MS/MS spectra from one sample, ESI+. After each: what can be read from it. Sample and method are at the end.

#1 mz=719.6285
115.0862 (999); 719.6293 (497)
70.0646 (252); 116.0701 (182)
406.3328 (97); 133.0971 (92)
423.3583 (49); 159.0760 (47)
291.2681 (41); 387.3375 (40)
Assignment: Likely formula C44H82N2O5 ([M+H]+, ion C44H83N2O5+). Class: Carboxylic acids and derivatives. Confidence 0.98. RT 1252 s.
Possible structures for C44H82N2O5 [M+H]+ (probability): CCCCCCCCC=CC(CCCCCCCCC(=O)NC(CCCN)C(=O)O)OC(=O)CCCCCCCC=CCCCCCCCCC, p=0.22 | CCCCCCCCC=CCCCCCCCC(CC(=O)NC(CCCN)C(=O)O)OC(=O)CCCCCCCC=CCCCCCCCCC (in silico), p=0.03 | not listed, p=0.75
Peaks: 719.6293 = C44H83N2O5+ (precursor) | 423.3583 = C25H47N2O3+ | 406.3328 = C25H44NO3+ | 387.3375 = C25H43N2O+ | 291.2681 = C20H35O+ | 159.0760 = C6H11N2O3+ | 133.0971 = C5H13N2O2+ | 116.0701 = C5H10NO2+ | 115.0862 = C5H11N2O+ | 70.0646 = C4H8N+

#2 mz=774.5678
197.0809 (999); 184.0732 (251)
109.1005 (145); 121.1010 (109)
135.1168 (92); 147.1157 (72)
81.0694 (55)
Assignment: Low-mass fragments fit 135.1168 C10H15+, 121.1010 C9H13+, 109.1005 C8H13+, 81.0694 C6H9+. Formula: undetermined. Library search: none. RT 1252 s.

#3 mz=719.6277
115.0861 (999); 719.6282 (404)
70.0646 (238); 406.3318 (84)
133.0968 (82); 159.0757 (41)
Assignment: Likely formula C44H82N2O5 ([M+H]+, ion C44H83N2O5+). Class: Carboxylic acids and derivatives. Confidence 0.99. RT 1312 s.
Possible structures for C44H82N2O5 [M+H]+ (probability): CCCCCCCCC=CC(CCCCCCCCC(=O)NC(CCCN)C(=O)O)OC(=O)CCCCCCCC=CCCCCCCCCC, p=0.22 | CCCCCCCCC=CCCCCCCCC(CC(=O)NC(CCCN)C(=O)O)OC(=O)CCCCCCCC=CCCCCCCCCC (in silico), p=0.03 | not listed, p=0.75
Peaks: 719.6282 = C44H83N2O5+ (precursor) | 406.3318 = C25H44NO3+ | 159.0757 = C6H11N2O3+ | 133.0968 = C5H13N2O2+ | 115.0861 = C5H11N2O+ | 70.0646 = C4H8N+

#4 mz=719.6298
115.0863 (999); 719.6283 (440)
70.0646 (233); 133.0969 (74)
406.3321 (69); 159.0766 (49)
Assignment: Likely formula C44H82N2O5 ([M+H]+, ion C44H83N2O5+). Class: Carboxylic acids and derivatives. Confidence 0.98. RT 1369 s.
Possible structures for C44H82N2O5 [M+H]+ (probability): CCCCCCCCC=CC(CCCCCCCCC(=O)NC(CCCN)C(=O)O)OC(=O)CCCCCCCC=CCCCCCCCCC, p=0.22 | CCCCCCCCC=CCCCCCCCC(CC(=O)NC(CCCN)C(=O)O)OC(=O)CCCCCCCC=CCCCCCCCCC (in silico), p=0.03 | not listed, p=0.75
Peaks: 719.6283 = C44H83N2O5+ (precursor) | 406.3321 = C25H44NO3+ | 159.0766 = C6H11N2O3+ | 133.0969 = C5H13N2O2+ | 115.0863 = C5H11N2O+ | 70.0646 = C4H8N+

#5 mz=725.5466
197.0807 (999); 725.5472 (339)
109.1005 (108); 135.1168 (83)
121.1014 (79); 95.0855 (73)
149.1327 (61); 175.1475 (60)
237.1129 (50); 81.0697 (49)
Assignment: Low-mass fragments fit 149.1327 C11H17+, 135.1168 C10H15+, 121.1014 C9H13+, 109.1005 C8H13+, 95.0855 C7H11+. Candidate ion formulas, none certain: C44H73N2O6+ 0.12. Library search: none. RT 1376 s.

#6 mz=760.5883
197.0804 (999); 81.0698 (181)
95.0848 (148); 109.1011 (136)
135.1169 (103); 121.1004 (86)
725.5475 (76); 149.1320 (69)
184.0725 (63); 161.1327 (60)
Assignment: Tentative composition C42H83NO8P+. This scan alone may not settle the call. Confidence 0.81. RT 1388 s.
Peaks: 725.5475 = C42H78O7P+ (H2O + NH3 lost) | 197.0804 = C10H13O4+ | 184.0725 = C5H15NO4P+ | 161.1327 = C12H17+ | 149.1320 = C11H17+ | 135.1169 = C10H15+ | 121.1004 = C9H13+ | 109.1011 = C8H13+ | 95.0848 = C7H11+ | 81.0698 = C6H9+

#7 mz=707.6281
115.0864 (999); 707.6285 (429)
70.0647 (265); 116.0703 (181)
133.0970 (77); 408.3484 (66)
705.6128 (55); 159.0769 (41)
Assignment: Likely formula C43H82N2O5 ([M+H]+, ion C43H83N2O5+). Class: Carboxylic acids and derivatives. Confidence 0.96. RT 1393 s.
Possible structures for C43H82N2O5 [M+H]+ (probability): CCCCCCCCC=CCCCCCCCC(=O)OC(CCCCCCCCCCC)CCCCCCCC(=O)NC(CCCN)C(=O)O, p=0.09 | CCCCCCCCC=CCCCC(CCCCCCCC(=O)NC(CCCN)C(=O)O)OC(=O)CCCCCCCCCCCCCCC, p=0.03 | CCCCCCCCC=CC(CCCCCCCCC(=O)NC(CCCN)C(=O)O)OC(=O)CCCCCCCCCCCCCCCCC, p=0.03 | not listed, p=0.85
Peaks: 707.6285 = C43H83N2O5+ (precursor) | 408.3484 = C25H46NO3+ | 159.0769 = C6H11N2O3+ | 133.0970 = C5H13N2O2+ | 116.0703 = C5H10NO2+ | 115.0864 = C5H11N2O+ | 70.0647 = C4H8N+

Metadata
Organism or sample type: Pleionea
MS platform: impact II
Run details: medium: agar; strain: Cn-H1-48; extract: Wet
Data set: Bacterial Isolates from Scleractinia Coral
